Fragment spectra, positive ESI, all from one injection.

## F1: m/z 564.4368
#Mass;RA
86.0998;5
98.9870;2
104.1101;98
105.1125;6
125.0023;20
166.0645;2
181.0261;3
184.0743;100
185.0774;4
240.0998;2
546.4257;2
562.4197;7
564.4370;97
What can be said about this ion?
A weak lead: LPC O-22:1, C30H62NO6P, [M+H]+. Elutes at 507 s.

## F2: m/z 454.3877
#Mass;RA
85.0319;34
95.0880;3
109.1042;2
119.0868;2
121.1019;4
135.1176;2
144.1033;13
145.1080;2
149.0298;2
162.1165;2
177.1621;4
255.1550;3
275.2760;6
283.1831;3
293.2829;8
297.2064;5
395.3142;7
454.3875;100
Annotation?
The ion is C27H52NO4+. Elutes at 508 s.

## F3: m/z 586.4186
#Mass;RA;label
86.1013;3;
87.1075;2;
104.0524;2;
104.1099;12;
105.1080;2;
124.0912;2;
146.9823;7;C2H5NaO4P+
177.1252;2;
197.0789;2;
325.1565;2;
425.3452;4;
483.3255;3;
525.3281;6;
527.3471;100;C27H53NaO6P+ loss of C3H9N
527.4436;2;
528.3483;29;
529.3592;7;C27H55NaO6P+ loss of C3H7N
586.4155;21;C30H62NNaO6P+ precursor
Which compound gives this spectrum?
Likely the lipid LPC O-22:1 (C30H62NO6P, [M+Na]+). Elutes at 509 s.

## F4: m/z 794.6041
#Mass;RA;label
146.9828;10;C2H5NaO4P+
184.0742;100;
185.0771;5;
339.2903;4;
589.5561;7;
591.5699;3;
605.5514;38;
606.5524;40;
607.5587;13;
611.5440;3;
653.5511;4;
733.5155;7;
735.5273;26;C41H77NaO7P+ loss of C3H9N
736.5328;10;
737.5450;17;C41H79NaO7P+ loss of C3H7N
738.5432;5;C40H78NNaO7P+ loss of C4H8
792.5861;6;
794.6008;41;C44H86NNaO7P+ precursor
Identity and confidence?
Tentative composition C44H86NNaO7P+. Class: Glycerophospholipids. Elutes at 510 s.

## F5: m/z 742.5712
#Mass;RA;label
146.9826;4;
184.0747;100;
185.0765;2;
265.2538;3;
308.2970;1;
339.2908;2;
537.5226;6;C35H69O3+
538.5240;2;
559.5164;1;
603.5330;13;C39H71O4+
604.5390;4;
605.5485;21;C39H73O4+
606.5552;1;
683.4984;13;C39H72O7P+ loss of C3H9N
684.5011;5;
685.5076;1;
742.5718;11;C42H81NO7P+ precursor
Best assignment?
Likely the lipid PC O-34:3 (C42H80NO7P, [M+H]+). Elutes at 510 s.

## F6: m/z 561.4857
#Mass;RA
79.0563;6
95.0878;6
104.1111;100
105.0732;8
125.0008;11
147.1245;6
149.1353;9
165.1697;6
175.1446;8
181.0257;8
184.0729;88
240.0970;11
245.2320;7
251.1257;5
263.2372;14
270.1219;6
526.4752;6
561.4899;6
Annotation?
Low-mass fragments fit 147.1245 C5H15N4O+. Elutes at 513 s.

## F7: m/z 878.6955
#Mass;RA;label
184.0739;100;
185.0798;5;
186.0834;2;
341.3016;1;
601.5284;1;
603.5359;3;
604.5340;1;
671.6266;2;
673.6408;1;
694.6124;1;
816.5729;1;
817.5876;2;
818.6139;4;
819.6235;4;C49H88O7P+ loss of C3H9N
820.6340;1;
875.6588;3;
876.6783;9;
878.6965;20;C52H97NO7P+ precursor
Which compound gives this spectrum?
C52H97NO7P+; most likely C52H96NO7P as [M+H]+. No structure assigned. Elutes at 515 s.

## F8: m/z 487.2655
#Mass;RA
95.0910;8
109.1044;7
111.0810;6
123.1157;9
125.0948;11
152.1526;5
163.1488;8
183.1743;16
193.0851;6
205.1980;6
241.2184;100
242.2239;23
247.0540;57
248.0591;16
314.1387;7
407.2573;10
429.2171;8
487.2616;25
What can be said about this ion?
Low-mass fragments fit 163.1488 C12H19+. Tentative formulas, best first: C26H40NaO7+ (80% of fragment height). Elutes at 516 s.

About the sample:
Organism: Homo sapiens
Mass spectrometer: maXis
Study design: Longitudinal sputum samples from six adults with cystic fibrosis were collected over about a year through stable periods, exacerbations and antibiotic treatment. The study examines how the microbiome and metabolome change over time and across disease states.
Clinical group: cystic fibrosis
Method: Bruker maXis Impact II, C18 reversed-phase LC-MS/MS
Extract: ethyl acetate and methanol
Material: sputum
Study: Longitudinal CF Sputum Samples
